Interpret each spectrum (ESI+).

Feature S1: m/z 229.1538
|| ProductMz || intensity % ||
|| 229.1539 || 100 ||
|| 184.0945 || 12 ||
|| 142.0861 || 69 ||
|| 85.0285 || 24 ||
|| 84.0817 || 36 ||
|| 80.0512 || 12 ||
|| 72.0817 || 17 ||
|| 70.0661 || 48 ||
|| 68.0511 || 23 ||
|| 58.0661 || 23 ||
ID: Ion C11H21N2O3+, likely [M+H]+ of C11H20N2O3; structure open.
Peak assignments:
58.0661 = C3H8N+ (loss of C8H13NO3)
70.0661 = C4H8N+ (loss of C7H13NO3)
72.0817 = C4H10N+ (loss of C7H11NO3)
84.0817 = C5H10N+ (loss of C6H11NO3)
85.0285 = C4H5O2+ (loss of C7H16N2O)
142.0861 = C7H12NO2+ (loss of C4H9NO)
229.1539 = precursor

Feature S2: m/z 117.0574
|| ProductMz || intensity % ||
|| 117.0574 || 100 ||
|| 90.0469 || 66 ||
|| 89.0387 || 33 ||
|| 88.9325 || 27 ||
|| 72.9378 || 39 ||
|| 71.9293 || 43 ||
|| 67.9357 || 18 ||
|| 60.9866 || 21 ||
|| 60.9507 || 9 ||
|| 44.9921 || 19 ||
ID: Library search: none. No confident formula. Precursor loses HCN to 90.0469. Low-mass fragments fit 89.0387 C7H5+.

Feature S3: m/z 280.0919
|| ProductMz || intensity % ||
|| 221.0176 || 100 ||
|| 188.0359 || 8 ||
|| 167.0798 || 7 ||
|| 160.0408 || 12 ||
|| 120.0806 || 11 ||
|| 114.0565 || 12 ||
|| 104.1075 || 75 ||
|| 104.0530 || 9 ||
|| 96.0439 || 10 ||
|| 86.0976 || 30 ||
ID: Likely Glycero-3-phosphocholine, C[N+](C)(C)CCOP(=O)([O-])OCC(O)CO (C8H20NO6P, [M+Na]+). Class: Glycerophospholipids.
Peak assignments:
96.0439 = C5H6NO+ (loss of C3H14NaO5P)
104.1075 = C5H14NO+ choline
120.0806 = C8H10N+ (loss of H10NaO6P)
221.0176 = C5H11NaO6P+ (loss of C3H9N)
Structure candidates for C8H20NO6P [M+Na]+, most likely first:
Glycero-3-phosphocholine, C[N+](C)(C)CCOP(=O)([O-])OCC(O)CO, p=0.78
beta-glycerylphosphocholine, C[N+](C)(C)CCOP(=O)([O-])OC(CO)CO, p=0.13
not listed, p=0.09

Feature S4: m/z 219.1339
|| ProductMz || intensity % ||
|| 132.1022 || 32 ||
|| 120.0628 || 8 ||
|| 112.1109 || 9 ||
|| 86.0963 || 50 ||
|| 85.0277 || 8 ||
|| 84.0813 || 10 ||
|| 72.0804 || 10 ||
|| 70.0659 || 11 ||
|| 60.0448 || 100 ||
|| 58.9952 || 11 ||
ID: [M+H]+ of C9H18N2O4; probably Serylleucine, CC(C)CC(NC(=O)C(N)CO)C(=O)O or a near isomer. Class: Carboxylic acids and derivatives.
Peak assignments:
60.0448 = C2H6NO+ (loss of C7H13NO3)
70.0659 = C4H8N+ (loss of C5H11NO4)
72.0804 = C4H10N+ (loss of C5H9NO4)
84.0813 = C5H10N+ (loss of C4H9NO4)
85.0277 = C4H5O2+ (loss of C5H14N2O2)
86.0963 = C5H12N+ (loss of C4H7NO4)
112.1109 = C7H14N+ (loss of C2H5NO4)
132.1022 = C6H14NO2+ (loss of C3H5NO2)
Structure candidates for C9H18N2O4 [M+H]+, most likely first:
Serylleucine, CC(C)CC(NC(=O)C(N)CO)C(=O)O, p=0.80
Ser-Ile, CCC(C)C(NC(=O)C(N)CO)C(=O)O, p=0.06
not listed, p=0.14

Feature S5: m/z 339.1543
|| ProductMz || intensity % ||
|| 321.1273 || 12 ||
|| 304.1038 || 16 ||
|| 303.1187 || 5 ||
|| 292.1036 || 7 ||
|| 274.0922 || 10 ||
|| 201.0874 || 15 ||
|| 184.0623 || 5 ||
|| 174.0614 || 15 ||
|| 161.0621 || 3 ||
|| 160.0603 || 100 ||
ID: Ion C16H23N2O6+, likely [M+H]+ of C16H22N2O6; structure open. A better scan would help confirm this.
Peak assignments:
160.0603 = C6H10NO4+ (loss of C10H13NO2)
201.0874 = C8H13N2O4+ (loss of C8H10O2)
Structure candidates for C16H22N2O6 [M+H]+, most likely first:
Oc1ccc2[nH]cc(CCNCC3(O)OCC(O)C(O)C3O)c2c1, p=0.10
OCC1OC(O)C(NCCc2c[nH]c3ccc(O)cc23)C(O)C1O (in silico), p=0.04
OCC1OC(NCCc2c[nH]c3ccc(O)cc23)C(O)C(O)C1O (in silico), p=0.04
not listed, p=0.82

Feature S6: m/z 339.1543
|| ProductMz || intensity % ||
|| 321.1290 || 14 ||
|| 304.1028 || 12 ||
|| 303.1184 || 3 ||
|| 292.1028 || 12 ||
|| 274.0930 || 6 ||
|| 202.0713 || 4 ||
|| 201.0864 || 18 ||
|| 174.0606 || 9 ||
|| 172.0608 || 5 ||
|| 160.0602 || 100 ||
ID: Ion C16H23N2O6+, likely [M+H]+ of C16H22N2O6; structure open. A better scan would help confirm this.
Peak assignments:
160.0602 = C6H10NO4+ (loss of C10H13NO2)
172.0608 = C7H10NO4+ (loss of C9H13NO2)
201.0864 = C8H13N2O4+ (loss of C8H10O2)
Structure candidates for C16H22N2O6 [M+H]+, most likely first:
Oc1ccc2[nH]cc(CCNCC3(O)OCC(O)C(O)C3O)c2c1, p=0.09
OCC1OC(O)C(NCCc2c[nH]c3ccc(O)cc23)C(O)C1O (in silico), p=0.03
OCC1OC(NCCc2c[nH]c3ccc(O)cc23)C(O)C(O)C1O (in silico), p=0.03
not listed, p=0.85

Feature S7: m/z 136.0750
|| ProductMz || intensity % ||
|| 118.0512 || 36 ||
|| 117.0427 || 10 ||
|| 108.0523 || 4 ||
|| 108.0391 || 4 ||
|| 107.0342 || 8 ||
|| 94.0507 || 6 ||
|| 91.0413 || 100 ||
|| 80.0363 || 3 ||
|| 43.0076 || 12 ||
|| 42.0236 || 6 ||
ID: Best ion formula, uncertain: C8H10NO+.

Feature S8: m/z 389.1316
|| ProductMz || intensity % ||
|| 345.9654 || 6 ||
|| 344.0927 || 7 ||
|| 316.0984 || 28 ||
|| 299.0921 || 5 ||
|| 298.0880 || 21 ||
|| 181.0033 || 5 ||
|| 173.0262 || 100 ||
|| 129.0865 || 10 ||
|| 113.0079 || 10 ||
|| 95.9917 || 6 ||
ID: Ion C17H22N2NaO7+, likely [M+Na]+ of C17H22N2O7; structure open. A better scan would help confirm this.
Peak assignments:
113.0079 = CH5O6+
298.0880 = C11H17NNaO7+ (loss of C6H5N)
Structure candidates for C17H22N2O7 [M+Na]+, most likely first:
O=C(O)C1Cc2c([nH]c3ccccc23)C(C(O)C(O)C(O)C(O)CO)N1, p=0.40
Tryptophan 2-C-mannoside, NC(Cc1c(C2OC(CO)C(O)C(O)C2O)[nH]c2ccccc12)C(=O)O, p=0.12
CCC(O)C(O)(O)C(O)(O)C1NC(C(=O)O)Cc2c1[nH]c1ccccc21, p=0.03
not listed, p=0.45

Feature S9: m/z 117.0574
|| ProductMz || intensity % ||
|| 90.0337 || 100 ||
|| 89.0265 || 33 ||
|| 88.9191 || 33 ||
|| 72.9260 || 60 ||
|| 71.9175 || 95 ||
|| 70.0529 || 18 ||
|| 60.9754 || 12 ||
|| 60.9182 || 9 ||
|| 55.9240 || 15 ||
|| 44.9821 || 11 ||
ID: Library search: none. No confident formula. Precursor loses C2H4 to 89.0265. Low-mass fragments fit 90.0337 C6H4N+.

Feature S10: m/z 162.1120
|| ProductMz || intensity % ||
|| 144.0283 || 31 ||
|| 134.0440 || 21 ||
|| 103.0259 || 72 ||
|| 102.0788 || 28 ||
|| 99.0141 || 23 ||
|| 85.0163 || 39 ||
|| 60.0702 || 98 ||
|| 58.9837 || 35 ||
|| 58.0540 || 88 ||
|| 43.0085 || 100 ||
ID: Best ion formula, uncertain: C7H16NO3+. Much of the strong signal is not assigned to this ion.

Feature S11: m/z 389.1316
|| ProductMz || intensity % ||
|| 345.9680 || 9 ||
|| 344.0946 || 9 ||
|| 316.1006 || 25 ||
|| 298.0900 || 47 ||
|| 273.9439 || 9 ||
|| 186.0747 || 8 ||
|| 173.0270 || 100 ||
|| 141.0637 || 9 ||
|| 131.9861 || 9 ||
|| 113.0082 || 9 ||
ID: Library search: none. No confident formula.

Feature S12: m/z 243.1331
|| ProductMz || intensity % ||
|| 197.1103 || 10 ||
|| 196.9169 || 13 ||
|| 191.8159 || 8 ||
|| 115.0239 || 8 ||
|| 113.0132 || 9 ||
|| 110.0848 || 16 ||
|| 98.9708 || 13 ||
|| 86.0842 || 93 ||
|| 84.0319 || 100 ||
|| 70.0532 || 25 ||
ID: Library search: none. Formula candidates: C11H19N2O4+ (score 0.27, explains 49%).

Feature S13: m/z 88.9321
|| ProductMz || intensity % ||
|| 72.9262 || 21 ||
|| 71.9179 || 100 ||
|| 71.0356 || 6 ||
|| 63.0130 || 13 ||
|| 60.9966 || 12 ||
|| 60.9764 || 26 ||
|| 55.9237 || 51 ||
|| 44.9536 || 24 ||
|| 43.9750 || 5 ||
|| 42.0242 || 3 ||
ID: Likely inorganic or metal-containing ion.

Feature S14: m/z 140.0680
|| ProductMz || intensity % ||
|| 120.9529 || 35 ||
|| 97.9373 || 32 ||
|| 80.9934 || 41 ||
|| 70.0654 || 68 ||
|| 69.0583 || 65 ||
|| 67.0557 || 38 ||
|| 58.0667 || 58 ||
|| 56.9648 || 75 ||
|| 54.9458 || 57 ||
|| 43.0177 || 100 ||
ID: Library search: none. No confident formula. Precursor loses C3H9N to 80.9934. Low-mass fragments fit 70.0654 C4H8N+, 43.0177 C2H3O+. Commonly read as 70.0654 (proline immonium), though other structures fit.

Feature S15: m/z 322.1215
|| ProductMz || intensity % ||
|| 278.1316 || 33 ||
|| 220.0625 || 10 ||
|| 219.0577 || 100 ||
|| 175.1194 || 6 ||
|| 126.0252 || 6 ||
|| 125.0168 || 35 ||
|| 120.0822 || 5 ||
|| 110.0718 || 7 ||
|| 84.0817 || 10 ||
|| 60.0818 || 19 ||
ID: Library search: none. Formula candidates: C15H20N3O3S+ (score 0.74, explains 80%). Top candidate: [M+H]+ of C15H19N3O3S. Assuming C15H20N3O3S+: fragments: 278.1316 C14H20N3OS+, 219.0577 C11H11N2OS+, 125.0168 C5H5N2S+, 110.0718 C5H8N3+, 84.0817 C5H10N+, 60.0818 C3H10N+. Precursor loses CO2 to 278.1316.

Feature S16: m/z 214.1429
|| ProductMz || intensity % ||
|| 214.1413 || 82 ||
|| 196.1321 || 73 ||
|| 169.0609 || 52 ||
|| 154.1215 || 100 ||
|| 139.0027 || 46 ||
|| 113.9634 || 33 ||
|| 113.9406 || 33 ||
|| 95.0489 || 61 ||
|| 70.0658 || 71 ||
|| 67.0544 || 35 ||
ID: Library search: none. Formula candidates: C11H20NO3+ (score 0.89, explains 49%). Assuming C11H20NO3+: fragment formulas: 196.1321 C11H18NO2+, 154.1215 C9H16NO+, 95.0489 C6H7O+, 70.0658 C4H8N+, 67.0544 C5H7+. Precursor loses H2O to 196.1321, C2H4O2 to 154.1215.

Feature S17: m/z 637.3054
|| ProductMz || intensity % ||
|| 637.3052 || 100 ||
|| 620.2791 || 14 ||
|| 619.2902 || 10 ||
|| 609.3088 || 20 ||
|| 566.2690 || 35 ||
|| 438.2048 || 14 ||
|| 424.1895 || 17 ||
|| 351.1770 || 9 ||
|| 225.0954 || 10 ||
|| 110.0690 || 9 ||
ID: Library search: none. Formula candidates: C28H46N4NaO11+ (score 0.18, explains 92%); C34H45N4O6S+ (score 0.14, explains 91%); C37H41N4O6+ (score 0.08, explains 87%). Precursor loses NH3 to 620.2791, CO to 609.3088.

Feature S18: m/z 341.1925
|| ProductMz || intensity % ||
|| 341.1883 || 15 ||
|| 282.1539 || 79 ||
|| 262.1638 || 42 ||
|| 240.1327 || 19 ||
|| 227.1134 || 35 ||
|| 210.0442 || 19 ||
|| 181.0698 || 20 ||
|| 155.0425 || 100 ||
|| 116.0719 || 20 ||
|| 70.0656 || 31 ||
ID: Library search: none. No confident formula. Low-mass fragments fit 70.0656 C4H8N+. Commonly read as 70.0656 (proline immonium), though other structures fit.

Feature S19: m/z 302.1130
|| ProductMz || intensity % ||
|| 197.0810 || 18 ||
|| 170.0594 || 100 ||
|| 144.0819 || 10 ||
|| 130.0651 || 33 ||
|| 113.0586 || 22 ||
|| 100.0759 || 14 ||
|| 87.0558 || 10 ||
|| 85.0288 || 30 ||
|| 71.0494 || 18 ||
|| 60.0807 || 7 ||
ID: Best ion formula, uncertain: C15H16N3O4+. A better scan would help confirm this.
Peak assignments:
60.0807 = C3H10N+
71.0494 = C4H7O+
85.0288 = C4H5O2+
87.0558 = C3H7N2O+
100.0759 = C5H10NO+
113.0586 = C6H9O2+ (loss of C9H7N3O2)
130.0651 = C9H8N+ (loss of C6H8N2O4)
170.0594 = C11H8NO+ (loss of C4H8N2O3)
197.0810 = C10H13O4+ (loss of C5H3N3)

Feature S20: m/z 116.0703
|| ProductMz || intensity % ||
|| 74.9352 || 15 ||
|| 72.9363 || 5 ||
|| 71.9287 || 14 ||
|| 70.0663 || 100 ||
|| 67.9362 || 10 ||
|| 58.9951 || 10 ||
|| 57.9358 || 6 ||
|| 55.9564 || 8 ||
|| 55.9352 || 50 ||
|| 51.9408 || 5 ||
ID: Likely Proline, O=C(O)C1CCCN1 (C5H9NO2, [M+H]+). Class: Carboxylic acids and derivatives.
Peak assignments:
70.0663 = C4H8N+ pyrrolinium (proline/pyrrolidine immonium)
Structure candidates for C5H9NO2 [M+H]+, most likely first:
Proline, O=C(O)C1CCCN1, p=0.77
not listed, p=0.23

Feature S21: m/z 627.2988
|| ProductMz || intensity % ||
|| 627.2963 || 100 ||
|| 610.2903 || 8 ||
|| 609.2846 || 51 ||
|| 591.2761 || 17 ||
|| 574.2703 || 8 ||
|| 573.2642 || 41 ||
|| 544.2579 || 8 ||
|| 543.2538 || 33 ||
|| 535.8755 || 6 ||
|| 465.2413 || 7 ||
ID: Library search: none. Formula candidates: C33H41F2N4O6+ (score 0.87, explains 93%). Top candidate: [M+H]+ of C33H40F2N4O6. Assuming C33H41F2N4O6+: peaks explained: 609.2846 C33H39F2N4O5+, 591.2761 C33H37F2N4O4+, 573.2642 C33H35F2N4O3+. Precursor loses 2 H2O to 591.2761, 3 H2O to 573.2642.

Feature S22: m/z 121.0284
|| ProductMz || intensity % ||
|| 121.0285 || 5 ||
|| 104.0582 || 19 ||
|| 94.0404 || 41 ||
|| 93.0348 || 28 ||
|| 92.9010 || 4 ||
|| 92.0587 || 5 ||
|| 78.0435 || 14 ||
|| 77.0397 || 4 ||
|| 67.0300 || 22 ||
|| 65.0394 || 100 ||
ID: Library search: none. No confident formula. Low-mass fragments fit 67.0300 C3H3N2+, 65.0394 C5H5+.

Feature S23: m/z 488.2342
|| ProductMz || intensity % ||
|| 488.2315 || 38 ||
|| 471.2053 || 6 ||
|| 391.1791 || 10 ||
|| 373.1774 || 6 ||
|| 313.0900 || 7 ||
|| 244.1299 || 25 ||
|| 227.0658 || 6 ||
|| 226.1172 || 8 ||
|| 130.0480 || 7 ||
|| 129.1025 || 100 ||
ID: Tentatively Ac-SDKP, CC(=O)NC(CO)C(=O)NC(CC(=O)O)C(=O)NC(CCCCN)C(=O)N1CCCC1C(=O)O or a related isomer (C20H33N5O9, [M+H]+). Class: Polypeptides.
Peak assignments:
129.1025 = C6H13N2O+
226.1172 = C10H16N3O3+
227.0658 = C9H11N2O5+
313.0900 = C14H17O8+ (loss of C6H17N5O)
391.1791 = C15H27N4O8+ (loss of C5H7NO)
471.2053 = C20H31N4O9+ (loss of NH3)
488.2315 = precursor
Structure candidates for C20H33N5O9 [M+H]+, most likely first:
Ac-SDKP, CC(=O)NC(CO)C(=O)NC(CC(=O)O)C(=O)NC(CCCCN)C(=O)N1CCCC1C(=O)O, p=0.61
not listed, p=0.39

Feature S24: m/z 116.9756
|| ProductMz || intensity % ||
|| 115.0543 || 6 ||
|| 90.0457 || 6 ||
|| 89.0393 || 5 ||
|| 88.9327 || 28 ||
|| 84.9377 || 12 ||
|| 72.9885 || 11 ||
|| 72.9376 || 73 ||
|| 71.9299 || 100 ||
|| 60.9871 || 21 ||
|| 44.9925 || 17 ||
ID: Likely inorganic or metal-containing ion.

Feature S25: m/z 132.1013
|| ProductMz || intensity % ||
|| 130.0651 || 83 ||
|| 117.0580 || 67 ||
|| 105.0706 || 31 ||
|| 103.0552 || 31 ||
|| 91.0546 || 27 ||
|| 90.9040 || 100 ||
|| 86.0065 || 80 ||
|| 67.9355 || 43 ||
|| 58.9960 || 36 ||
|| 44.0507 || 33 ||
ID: Ion C6H14NO2+, likely [M+H]+ of C6H13NO2; structure open. Much of the strong signal is not assigned to this ion.

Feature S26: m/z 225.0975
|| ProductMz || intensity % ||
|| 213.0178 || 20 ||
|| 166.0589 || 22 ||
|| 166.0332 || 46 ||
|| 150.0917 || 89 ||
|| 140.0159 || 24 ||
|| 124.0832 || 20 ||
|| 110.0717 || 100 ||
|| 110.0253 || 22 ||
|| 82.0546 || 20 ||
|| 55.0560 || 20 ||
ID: Ion C9H13N4O3+, likely [M+H]+ of C9H12N4O3; structure open.

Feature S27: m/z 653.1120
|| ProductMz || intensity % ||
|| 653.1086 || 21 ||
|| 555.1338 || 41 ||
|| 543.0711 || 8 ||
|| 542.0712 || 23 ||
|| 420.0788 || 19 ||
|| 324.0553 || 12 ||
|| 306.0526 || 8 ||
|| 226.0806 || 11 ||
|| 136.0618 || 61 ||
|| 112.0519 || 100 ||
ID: Tentatively Nc1ccn(C2OC(COP(=O)(O)OC3C(COP(=O)(O)O)OC(n4cnc5c(N)ncnc54)C3O)C(O)C2O)c(=O)n1 or a related isomer (C19H26N8O14P2, [M+H]+). Class: Pyrimidine nucleotides.
Peak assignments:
136.0618 = C5H6N5+
555.1338 = C19H24N8O10P+ (loss of H3PO4)
653.1086 = precursor
Structure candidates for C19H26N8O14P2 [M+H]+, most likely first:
Nc1ccn(C2OC(COP(=O)(O)OC3C(CO)OC(n4cnc5c(N)ncnc54)C3OP(=O)(O)O)C(O)C2O)c(=O)n1, p=0.11
Nc1ccn(C2OC(COP(=O)(O)OC3C(COP(=O)(O)O)OC(n4cnc5c(N)ncnc54)C3O)C(O)C2O)c(=O)n1, p=0.10
Nc1ccn(C2OC(COP(=O)(O)OC3C(CO)OC(n4cnc5c(N)ncnc54)C3O)C(OP(=O)(O)O)C2O)c(=O)n1, p=0.07
Nc1ccn(C2OC(COP(=O)(O)OC3C(O)C(COP(=O)(O)O)OC3n3cnc4c(N)ncnc43)C(O)C2O)c(=O)n1, p=0.03
not listed, p=0.69

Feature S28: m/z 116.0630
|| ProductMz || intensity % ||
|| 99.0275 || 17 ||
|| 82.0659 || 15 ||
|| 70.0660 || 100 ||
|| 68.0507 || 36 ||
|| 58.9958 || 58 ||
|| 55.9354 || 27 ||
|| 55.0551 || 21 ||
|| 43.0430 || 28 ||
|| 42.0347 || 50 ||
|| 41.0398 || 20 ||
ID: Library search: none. No confident formula.

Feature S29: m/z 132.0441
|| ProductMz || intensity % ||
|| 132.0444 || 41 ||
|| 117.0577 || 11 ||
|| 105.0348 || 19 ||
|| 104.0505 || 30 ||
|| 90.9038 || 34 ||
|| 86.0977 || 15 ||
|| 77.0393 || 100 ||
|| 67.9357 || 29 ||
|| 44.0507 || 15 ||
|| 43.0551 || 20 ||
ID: Best ion formula, uncertain: C8H6NO+.

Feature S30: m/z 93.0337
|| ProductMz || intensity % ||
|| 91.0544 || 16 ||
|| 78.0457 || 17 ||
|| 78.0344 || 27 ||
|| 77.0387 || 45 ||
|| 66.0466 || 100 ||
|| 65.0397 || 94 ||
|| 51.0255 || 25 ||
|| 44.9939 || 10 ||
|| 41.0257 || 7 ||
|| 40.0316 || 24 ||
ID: Best ion formula, uncertain: C6H5O+.

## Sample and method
Organism: Homo sapiens
Mass spectrometer: 6545 Q-TOF LC/MS
Project: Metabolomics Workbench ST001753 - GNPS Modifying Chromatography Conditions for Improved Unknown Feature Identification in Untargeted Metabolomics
Tags: GNPS
